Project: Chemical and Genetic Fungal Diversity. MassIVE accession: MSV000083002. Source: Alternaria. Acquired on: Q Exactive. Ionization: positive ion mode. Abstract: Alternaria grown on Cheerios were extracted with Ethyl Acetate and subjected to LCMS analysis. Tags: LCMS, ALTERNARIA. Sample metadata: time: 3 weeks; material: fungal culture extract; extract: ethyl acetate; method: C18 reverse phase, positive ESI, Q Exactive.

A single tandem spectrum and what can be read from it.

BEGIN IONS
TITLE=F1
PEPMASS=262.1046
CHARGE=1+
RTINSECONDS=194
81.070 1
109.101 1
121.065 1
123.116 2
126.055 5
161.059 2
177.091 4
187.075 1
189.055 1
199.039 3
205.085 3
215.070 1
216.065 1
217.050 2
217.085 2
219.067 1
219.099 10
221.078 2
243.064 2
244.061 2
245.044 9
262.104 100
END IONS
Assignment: Ion formula probably C12H17NNaO4+. A better scan would help confirm this.
Peaks:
81.070 C6H9+
109.101 C8H13+
121.065 C8H9O+
123.116 C9H15+
126.055 C6H8NO2+
161.059 C10H9O2+
177.091 C11H13O2+ loss of CH4NNaO2
187.075 C12H11O2+ loss of H6NNaO2
189.055 C11H9O3+ loss of CH8NNaO
205.085 C12H13O3+ loss of H4NNaO
219.099 C11H16NaO3+ loss of HNCO
221.078 C10H14NaO4+ loss of C2H3N
262.104 C12H17NNaO4+ (precursor)
